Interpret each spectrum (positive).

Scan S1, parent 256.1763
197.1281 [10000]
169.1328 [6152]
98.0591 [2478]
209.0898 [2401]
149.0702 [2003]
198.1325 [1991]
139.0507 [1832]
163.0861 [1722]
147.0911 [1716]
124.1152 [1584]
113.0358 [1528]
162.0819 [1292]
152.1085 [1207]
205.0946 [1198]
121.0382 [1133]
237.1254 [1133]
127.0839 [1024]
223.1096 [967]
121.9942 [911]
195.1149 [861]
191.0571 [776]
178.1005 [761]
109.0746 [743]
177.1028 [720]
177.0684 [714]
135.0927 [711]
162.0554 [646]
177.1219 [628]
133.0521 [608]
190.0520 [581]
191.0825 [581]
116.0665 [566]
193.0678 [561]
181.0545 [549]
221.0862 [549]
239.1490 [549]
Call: Ion formula probably C11H22N5O2+. A better scan would help confirm this. Confidence 0.66. It comes off at 0.5 min.
Peak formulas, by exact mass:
  m/z 98.0591 C5H8NO+ loss of C6H14N4O
  m/z 109.0746 C6H9N2+ loss of C5H13N3O2
  m/z 113.0358 C4H5N2O2+ loss of C7H17N3
  m/z 121.0382 C6H5N2O+ loss of C5H17N3O
  m/z 135.0927 C8H11N2+ loss of C3H11N3O2
  m/z 139.0507 C6H7N2O2+ loss of C5H15N3
  m/z 147.0911 C9H11N2+ loss of C2H11N3O2
  m/z 149.0702 C8H9N2O+ loss of C3H13N3O
  m/z 163.0861 C9H11N2O+ loss of C2H11N3O
  m/z 169.1328 C9H17N2O+ loss of C2H5N3O
  m/z 177.1028 C10H13N2O+ loss of CH9N3O
  m/z 197.1281 C10H17N2O2+ loss of CH5N3
  m/z 239.1490 C11H19N4O2+ loss of NH3
Structure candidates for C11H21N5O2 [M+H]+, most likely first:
  CC(C)C1NC(=O)C(CCCNC(=N)N)NC1=O (in silico), p=7%
  CC1CC(C(N)=O)NC(=O)C1CCCN=C(N)N, p=3%
  something else, p=90%

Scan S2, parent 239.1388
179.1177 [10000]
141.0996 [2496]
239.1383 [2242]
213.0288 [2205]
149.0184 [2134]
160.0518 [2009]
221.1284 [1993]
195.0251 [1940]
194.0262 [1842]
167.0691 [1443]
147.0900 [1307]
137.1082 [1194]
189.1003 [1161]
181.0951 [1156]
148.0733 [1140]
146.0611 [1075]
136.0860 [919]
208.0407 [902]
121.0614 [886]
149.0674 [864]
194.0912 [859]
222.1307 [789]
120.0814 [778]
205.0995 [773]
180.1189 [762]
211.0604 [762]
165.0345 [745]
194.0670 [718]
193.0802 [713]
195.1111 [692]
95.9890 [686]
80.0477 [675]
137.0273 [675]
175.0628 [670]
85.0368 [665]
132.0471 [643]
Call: Losses from the precursor: H2O to 221.1284, C2H4O2 to 179.1177. Candidate ion formulas, none certain: C12H19N2O3+, score 0.67; C10H24O4P+, score 0.28. The first would be C12H18N2O3 as [M+H]+. If C12H19N2O3+: assigned ions: 221.1284 C12H17N2O2+, 195.1111 C10H15N2O2+, 189.1003 C11H13N2O+, 181.0951 C9H13N2O2+, 179.1177 C10H15N2O+, 167.0691 C9H11O3+, 148.0733 C9H10NO+, 147.0900 C9H11N2+, 146.0611 C9H8NO+, 137.1082 C8H13N2+, 121.0614 C3H9N2O3+, 120.0814 C8H10N+, 80.0477 C5H6N+. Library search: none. It comes off at 0.8 min.

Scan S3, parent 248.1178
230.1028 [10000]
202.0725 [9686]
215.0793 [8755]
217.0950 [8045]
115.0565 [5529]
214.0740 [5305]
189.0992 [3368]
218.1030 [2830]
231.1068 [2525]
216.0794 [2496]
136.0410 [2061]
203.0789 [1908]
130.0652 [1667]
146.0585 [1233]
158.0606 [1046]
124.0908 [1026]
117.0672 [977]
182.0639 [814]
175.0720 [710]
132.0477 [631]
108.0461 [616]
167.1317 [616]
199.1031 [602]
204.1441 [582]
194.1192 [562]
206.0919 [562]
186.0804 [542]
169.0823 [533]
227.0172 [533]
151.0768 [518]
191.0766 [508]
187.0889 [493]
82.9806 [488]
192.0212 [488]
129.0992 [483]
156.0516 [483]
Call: Likely metal adduct ion. Confidence 0.51. It comes off at 0.9 min.

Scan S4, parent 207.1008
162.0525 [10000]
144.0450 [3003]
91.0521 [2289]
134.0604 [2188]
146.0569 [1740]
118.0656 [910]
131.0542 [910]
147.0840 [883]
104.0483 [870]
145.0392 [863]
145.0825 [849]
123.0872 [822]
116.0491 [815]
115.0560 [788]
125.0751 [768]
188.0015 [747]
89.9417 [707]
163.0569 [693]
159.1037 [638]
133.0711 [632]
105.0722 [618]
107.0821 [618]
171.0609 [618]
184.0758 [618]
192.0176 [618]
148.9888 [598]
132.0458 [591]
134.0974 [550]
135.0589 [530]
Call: Ion formula probably C12H15O3+. This spectrum alone may not be enough to confirm it. Some main peaks are unassigned, so the spectrum may be mixed. It comes off at 1.3 min.

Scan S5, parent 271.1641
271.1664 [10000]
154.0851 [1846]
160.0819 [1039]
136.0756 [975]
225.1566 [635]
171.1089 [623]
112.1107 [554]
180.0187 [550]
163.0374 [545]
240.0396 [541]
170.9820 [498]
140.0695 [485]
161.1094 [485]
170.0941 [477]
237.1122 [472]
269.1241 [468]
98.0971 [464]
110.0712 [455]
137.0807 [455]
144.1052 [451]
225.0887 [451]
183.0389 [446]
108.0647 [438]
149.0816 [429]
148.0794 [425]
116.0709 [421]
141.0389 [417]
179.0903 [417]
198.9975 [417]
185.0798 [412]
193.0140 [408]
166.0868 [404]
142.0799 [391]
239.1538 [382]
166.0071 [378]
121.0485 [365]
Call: Ion formula probably C13H23N2O4+. A better scan would help confirm this. Confidence 0.69. It comes off at 1.5 min.
Peak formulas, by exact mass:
  m/z 98.0971 C6H12N+ loss of C7H11NO4
  m/z 108.0647 C3H10NO3+ loss of C10H13NO
  m/z 112.1107 C7H14N+ loss of C6H9NO4
  m/z 116.0709 C5H10NO2+ loss of C8H13NO2
  m/z 121.0485 C4H9O4+ loss of C9H14N2
  m/z 136.0756 C8H10NO+ loss of C5H13NO3
  m/z 140.0695 C7H10NO2+ loss of C6H13NO2
  m/z 149.0816 C6H13O4+ loss of C7H10N2
  m/z 154.0851 C8H12NO2+ loss of C5H11NO2
  m/z 166.0868 C9H12NO2+ loss of C4H11NO2
  m/z 170.0941 C12H12N+ loss of CH11NO4
  m/z 185.0798 C9H13O4+ loss of C4H10N2
  m/z 225.1566 C12H21N2O2+ loss of CH2O2
  m/z 271.1664 C13H23N2O4+ (precursor)

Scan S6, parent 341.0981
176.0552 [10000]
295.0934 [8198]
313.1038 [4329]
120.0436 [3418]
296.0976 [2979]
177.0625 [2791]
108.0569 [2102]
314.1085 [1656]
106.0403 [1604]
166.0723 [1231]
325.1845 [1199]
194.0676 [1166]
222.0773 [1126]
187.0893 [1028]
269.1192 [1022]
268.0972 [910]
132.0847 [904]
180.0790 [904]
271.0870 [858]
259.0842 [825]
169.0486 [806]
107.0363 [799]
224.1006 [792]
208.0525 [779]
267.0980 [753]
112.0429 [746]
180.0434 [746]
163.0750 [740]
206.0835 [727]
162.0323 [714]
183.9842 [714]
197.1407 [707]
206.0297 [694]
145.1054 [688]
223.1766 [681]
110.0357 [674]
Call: Tentatively Nc1nc2ncc(CN(C=O)c3ccc(C(=O)O)cc3)nc2c(=O)[nH]1 or a related isomer (C15H12N6O4, [M+H]+). Confidence 0.50. It comes off at 2.0 min.
Peak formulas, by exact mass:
  m/z 106.0403 C5H4N3+
  m/z 120.0436 C7H6NO+
  m/z 166.0723 C6H8N5O+ loss of C9H5NO3
  m/z 176.0552 C7H6N5O+ loss of C8H7NO3
  m/z 194.0676 C7H8N5O2+ loss of C8H5NO2
  m/z 206.0297 C7H4N5O3+ loss of C8H9NO
  m/z 267.0980 C13H11N6O+ loss of C2H2O3
  m/z 295.0934 C14H11N6O2+ loss of CH2O2
  m/z 313.1038 C14H13N6O3+ loss of CO
Structure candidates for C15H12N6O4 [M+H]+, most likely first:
  Nc1nc2ncc(CN(C=O)c3ccc(C(=O)O)cc3)nc2c(=O)[nH]1, p=40%
  Nc1nc2ncc(CNc3ccc(C(=O)C(=O)O)cc3)nc2c(=O)[nH]1, p=17%
  something else, p=43%

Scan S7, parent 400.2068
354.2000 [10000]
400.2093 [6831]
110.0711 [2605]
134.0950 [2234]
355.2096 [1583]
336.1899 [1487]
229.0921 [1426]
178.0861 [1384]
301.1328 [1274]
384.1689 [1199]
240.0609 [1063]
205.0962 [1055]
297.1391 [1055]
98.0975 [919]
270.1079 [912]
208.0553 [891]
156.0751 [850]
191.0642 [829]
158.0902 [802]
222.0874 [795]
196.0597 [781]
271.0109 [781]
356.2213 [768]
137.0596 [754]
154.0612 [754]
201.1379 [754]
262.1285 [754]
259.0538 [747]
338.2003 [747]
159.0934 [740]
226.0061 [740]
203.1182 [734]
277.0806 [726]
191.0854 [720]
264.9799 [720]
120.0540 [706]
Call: Losses from the precursor: CH2O2 to 354.2000, CH2O2 + H2O to 336.1899. By mass alone: 98.0975 C6H12N+. Candidate ion formulas, none certain: C18H30N3O7+, score 0.29. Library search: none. It comes off at 2.1 min.

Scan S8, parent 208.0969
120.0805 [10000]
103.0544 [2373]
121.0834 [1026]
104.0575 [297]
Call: [M+H]+ of C11H13NO3, probably N-acetylphenylalanine, CC(=O)NC(Cc1ccccc1)C(=O)O. Confidence 0.90. It comes off at 2.8 min.
Peak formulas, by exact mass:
  m/z 103.0544 C8H7+ loss of C3H7NO3
  m/z 120.0805 C8H10N+ phenylalanine immonium
Structure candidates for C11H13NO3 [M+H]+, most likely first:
  N-acetylphenylalanine, CC(=O)NC(Cc1ccccc1)C(=O)O, p=90%
  something else, p=10%

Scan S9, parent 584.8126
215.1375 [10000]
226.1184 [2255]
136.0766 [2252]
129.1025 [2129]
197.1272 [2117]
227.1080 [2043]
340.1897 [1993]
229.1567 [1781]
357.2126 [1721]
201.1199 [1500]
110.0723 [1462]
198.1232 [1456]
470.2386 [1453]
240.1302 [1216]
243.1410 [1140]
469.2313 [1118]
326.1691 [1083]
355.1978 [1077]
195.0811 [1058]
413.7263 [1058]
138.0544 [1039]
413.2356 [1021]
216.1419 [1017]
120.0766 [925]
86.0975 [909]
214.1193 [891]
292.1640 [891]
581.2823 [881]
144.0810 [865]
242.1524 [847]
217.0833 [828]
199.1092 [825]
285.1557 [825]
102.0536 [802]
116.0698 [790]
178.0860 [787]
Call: By mass alone: 116.0698 C5H10NO2+, 102.0536 C4H8NO2+, 86.0975 C5H12N+. No formula scored well. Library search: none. It comes off at 2.9 min.

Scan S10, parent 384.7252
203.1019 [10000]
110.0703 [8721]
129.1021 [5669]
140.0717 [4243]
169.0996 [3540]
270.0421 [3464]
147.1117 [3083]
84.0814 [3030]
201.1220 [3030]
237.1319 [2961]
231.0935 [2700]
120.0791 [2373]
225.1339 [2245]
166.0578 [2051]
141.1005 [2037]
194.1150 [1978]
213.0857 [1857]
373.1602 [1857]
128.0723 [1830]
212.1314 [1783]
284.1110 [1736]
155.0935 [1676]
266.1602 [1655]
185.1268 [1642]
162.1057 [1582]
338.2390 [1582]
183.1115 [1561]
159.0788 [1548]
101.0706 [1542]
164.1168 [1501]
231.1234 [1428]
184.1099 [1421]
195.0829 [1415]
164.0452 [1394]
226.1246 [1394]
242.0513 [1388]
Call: By mass alone: 140.0717 C7H10NO2+, 101.0706 C4H9N2O+, 84.0814 C5H10N+. Possible markers: 84.0814 (lysine or pipecolate immonium). No formula scored well. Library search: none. It comes off at 3.0 min.

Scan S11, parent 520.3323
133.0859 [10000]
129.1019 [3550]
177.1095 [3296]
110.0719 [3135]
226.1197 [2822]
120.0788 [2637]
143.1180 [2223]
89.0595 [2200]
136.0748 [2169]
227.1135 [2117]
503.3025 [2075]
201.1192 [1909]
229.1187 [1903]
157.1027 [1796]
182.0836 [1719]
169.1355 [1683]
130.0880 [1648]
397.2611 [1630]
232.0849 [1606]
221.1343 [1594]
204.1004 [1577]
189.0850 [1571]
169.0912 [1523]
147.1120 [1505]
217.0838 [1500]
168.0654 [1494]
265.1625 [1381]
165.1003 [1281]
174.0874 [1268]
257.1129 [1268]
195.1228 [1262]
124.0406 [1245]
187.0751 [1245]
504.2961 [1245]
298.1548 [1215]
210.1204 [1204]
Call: Ion formula probably C22H50NO12+. A better scan would help confirm this. Confidence 0.70. It comes off at 3.2 min.
Peak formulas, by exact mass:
  m/z 89.0595 C4H9O2+
  m/z 133.0859 C6H13O3+
  m/z 168.0654 C8H10NO3+
  m/z 177.1095 C8H17O4+
  m/z 187.0751 C12H11O2+
  m/z 195.1228 C8H19O5+
  m/z 204.1004 C12H14NO2+
  m/z 217.0838 C13H13O3+
  m/z 226.1197 C15H16NO+
  m/z 229.1187 C15H17O2+
  m/z 265.1625 C12H25O6+
  m/z 503.3025 C22H47O12+ loss of NH3
  m/z 504.2961 C21H46NO12+ loss of CH4

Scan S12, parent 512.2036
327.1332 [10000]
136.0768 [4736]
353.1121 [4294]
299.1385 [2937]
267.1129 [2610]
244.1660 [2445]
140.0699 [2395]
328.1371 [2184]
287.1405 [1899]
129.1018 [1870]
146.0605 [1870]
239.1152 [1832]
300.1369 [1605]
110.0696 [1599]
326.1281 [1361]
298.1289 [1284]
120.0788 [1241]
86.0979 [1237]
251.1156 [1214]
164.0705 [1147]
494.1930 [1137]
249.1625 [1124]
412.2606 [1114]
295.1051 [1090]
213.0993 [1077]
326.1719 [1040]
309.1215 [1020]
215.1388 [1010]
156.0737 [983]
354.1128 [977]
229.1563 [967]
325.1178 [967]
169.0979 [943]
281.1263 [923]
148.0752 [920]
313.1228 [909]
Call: Losses from the precursor: H2O to 494.1930. By mass alone: 86.0979 C5H12N+. No formula scored well. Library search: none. It comes off at 3.2 min.

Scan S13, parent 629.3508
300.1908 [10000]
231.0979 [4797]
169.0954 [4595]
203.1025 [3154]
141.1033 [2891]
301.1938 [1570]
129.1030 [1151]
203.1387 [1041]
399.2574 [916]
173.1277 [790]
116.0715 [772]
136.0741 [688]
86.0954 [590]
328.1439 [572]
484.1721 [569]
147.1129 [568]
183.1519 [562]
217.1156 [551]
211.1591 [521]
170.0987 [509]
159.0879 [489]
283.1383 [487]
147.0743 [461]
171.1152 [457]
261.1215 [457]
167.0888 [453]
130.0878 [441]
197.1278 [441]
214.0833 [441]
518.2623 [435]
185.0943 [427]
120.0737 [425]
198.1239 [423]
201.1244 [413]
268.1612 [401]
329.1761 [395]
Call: By mass alone: 141.1033 C7H13N2O+, 116.0715 C5H10NO2+, 86.0954 C5H12N+. No formula scored well. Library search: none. It comes off at 3.3 min.

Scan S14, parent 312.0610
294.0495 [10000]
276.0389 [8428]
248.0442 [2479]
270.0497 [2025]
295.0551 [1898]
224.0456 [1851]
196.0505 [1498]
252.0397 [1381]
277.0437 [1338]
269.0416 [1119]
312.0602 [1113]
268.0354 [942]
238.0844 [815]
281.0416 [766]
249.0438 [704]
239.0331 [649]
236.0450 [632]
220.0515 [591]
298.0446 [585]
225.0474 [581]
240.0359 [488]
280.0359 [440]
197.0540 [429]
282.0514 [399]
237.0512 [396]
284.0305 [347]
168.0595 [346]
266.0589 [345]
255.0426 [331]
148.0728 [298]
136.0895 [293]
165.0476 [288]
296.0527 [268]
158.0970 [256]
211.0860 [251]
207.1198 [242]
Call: Ion formula probably C15H10N3O5+. Confidence 0.52. It comes off at 3.6 min.
Peak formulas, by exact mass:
  m/z 196.0505 C11H6N3O+ loss of C4H4O4
  m/z 270.0497 C13H8N3O4+ loss of C2H2O
  m/z 294.0495 C15H8N3O4+ loss of H2O
  m/z 298.0446 C14H8N3O5+ loss of CH2
  m/z 312.0602 C15H10N3O5+ (precursor)

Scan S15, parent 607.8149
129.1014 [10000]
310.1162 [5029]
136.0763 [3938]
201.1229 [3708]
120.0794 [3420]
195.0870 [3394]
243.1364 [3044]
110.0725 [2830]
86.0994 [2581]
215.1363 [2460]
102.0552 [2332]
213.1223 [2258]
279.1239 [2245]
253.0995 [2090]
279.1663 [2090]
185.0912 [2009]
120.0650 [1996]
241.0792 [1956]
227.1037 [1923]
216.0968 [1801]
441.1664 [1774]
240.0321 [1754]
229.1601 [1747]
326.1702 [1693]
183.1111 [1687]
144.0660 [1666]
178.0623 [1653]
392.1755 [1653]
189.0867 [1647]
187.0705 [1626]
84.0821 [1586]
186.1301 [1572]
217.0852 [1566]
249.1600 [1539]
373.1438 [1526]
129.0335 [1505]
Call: By mass alone: 102.0552 C4H8NO2+, 84.0821 C5H10N+. Possible markers: 84.0821 (lysine or pipecolate immonium). No formula scored well. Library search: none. It comes off at 3.6 min.

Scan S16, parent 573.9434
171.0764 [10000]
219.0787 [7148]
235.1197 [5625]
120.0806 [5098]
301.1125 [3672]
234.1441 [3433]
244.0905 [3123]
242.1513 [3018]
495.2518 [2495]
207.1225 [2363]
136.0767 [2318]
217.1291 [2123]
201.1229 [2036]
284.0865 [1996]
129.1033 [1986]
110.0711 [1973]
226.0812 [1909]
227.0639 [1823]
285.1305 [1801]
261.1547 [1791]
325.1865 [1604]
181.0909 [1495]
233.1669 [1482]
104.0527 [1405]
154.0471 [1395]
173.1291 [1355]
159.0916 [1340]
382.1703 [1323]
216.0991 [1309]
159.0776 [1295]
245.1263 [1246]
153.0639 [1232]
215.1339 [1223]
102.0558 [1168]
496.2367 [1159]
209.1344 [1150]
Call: By mass alone: 129.1033 C6H13N2O+, 102.0558 C4H8NO2+. No formula scored well. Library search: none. It comes off at 3.8 min.

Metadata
Organism: Mus musculus
MS platform: impact
Method: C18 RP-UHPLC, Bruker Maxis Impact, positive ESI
Extract: methanol-water (1:1)
Material: caecum tissue
Health: healthy
Title: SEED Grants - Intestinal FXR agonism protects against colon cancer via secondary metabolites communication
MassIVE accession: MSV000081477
